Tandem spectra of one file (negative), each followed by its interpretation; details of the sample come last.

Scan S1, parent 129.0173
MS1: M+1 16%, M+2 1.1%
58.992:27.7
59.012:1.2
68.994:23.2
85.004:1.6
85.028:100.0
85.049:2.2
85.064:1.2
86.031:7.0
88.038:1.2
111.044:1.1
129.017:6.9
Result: Tentative composition C5H5O4-. Elutes at 647 s. Energy setting: 35.

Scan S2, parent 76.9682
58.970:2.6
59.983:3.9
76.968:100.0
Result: Likely inorganic or metal-containing ion. A better scan would help confirm this. Confidence 0.78. Elutes at 1200 s. Energy setting: 35.

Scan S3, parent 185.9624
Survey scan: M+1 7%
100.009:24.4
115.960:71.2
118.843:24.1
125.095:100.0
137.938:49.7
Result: Likely inorganic or metal-containing ion. A better scan would help confirm this. Confidence 0.78. Elutes at 868 s. Energy setting: 35.

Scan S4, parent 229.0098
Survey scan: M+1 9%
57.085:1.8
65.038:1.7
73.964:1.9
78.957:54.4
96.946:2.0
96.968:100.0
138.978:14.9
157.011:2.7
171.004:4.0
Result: Tentative composition C5H10O8P-. This ion alone may not settle the call. Much of the strong signal is not assigned to this ion. Elutes at 532 s. Energy setting: 35.

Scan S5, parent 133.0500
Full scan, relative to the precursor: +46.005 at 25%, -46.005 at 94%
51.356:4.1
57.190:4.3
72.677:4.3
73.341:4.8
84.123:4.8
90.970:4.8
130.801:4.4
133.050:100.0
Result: Tentative composition C5H9O4-. A better scan would help confirm this. Elutes at 1097 s. Energy setting: 35.

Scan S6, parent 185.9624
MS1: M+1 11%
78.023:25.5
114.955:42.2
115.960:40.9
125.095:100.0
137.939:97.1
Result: Likely inorganic or metal-containing ion. Confidence 0.80. Elutes at 1674 s. Energy setting: 35.

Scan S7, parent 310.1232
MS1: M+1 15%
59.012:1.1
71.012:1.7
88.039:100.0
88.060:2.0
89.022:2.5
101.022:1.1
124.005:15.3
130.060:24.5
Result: Mass differences fit C6H12O6 to 130.060. Elutes at 443 s. Energy setting: 35.

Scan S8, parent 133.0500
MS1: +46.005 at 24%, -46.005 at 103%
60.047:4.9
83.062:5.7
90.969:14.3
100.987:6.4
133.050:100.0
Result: Ion formula C5H9O4-; adduct and structure open. Elutes at 1179 s. Energy setting: 35.

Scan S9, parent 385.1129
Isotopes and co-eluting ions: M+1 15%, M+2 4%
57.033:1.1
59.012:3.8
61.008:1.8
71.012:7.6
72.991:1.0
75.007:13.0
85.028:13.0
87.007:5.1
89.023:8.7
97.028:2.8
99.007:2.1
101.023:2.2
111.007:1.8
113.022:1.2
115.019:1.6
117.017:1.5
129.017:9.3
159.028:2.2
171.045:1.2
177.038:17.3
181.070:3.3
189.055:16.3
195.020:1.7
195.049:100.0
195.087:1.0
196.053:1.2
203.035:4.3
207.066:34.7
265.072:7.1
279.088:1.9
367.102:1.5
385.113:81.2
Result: Formula candidates: C18H17N4O6- (100% of fragment height). If right, neutral C18H18N4O6, [M-H]-. If C18H17N4O6-: fragment formulas: 207.066 C11H11O4-, 203.035 C11H7O4-, 189.055 C11H9O3-. Elutes at 410 s. Energy setting: 35.

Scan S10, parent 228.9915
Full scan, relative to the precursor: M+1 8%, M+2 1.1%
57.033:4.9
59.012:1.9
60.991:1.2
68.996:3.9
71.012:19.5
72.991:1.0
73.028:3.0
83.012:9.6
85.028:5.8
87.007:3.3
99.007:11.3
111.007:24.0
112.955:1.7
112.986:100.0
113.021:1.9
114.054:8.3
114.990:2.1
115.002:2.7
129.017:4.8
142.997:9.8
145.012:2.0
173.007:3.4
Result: Likely magnesium adduct ion: MgC9H5N2O2S-. Confidence 0.52. Elutes at 413 s. Energy setting: 40.

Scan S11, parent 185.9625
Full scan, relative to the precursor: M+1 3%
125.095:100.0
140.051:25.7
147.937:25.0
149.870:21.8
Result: Likely inorganic or metal-containing ion. A better scan would help confirm this. Confidence 0.78. Elutes at 1242 s. Energy setting: 35.

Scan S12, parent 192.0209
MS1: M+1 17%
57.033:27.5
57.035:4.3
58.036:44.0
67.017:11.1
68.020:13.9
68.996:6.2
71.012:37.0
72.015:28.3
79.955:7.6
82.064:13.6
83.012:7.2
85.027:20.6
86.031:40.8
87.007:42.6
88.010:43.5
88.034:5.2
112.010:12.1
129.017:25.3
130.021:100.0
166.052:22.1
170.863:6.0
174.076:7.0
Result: Tentative composition C6H7O7-. What was isolated is the M+1 isotope of that ion. Elutes at 353 s. Energy setting: 35.

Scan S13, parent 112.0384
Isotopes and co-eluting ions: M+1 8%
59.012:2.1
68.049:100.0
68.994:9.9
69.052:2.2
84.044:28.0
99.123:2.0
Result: Mass differences fit CO to 84.044, CO2 to 68.049. Elutes at 513 s. Energy setting: 35.

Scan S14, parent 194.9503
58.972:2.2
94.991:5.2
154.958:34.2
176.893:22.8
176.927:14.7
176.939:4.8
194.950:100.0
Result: Likely inorganic or metal-containing ion. Confidence 0.80. The spectrum may be mixed. Elutes at 1019 s. Energy setting: 35.

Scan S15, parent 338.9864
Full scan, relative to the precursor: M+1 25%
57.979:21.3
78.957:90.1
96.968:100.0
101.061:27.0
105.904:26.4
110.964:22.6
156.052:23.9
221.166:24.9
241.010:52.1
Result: Mass differences fit H3PO4 to 241.010. Fragments with one fitting formula: 101.061 C5H9O2-. Elutes at 892 s. Energy setting: 35.

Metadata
Organism or sample type: Mus musculus
Acquired on: Thermo Q Exactive Orbitrap
Treatment: 13C-glucose infusion of dam for 3 hours
Health: diabetic pregnancy (hyperglycemic)
Material: fetal brain
Genotype: Akita diabetic dam
Time: embryonic day 15
Sample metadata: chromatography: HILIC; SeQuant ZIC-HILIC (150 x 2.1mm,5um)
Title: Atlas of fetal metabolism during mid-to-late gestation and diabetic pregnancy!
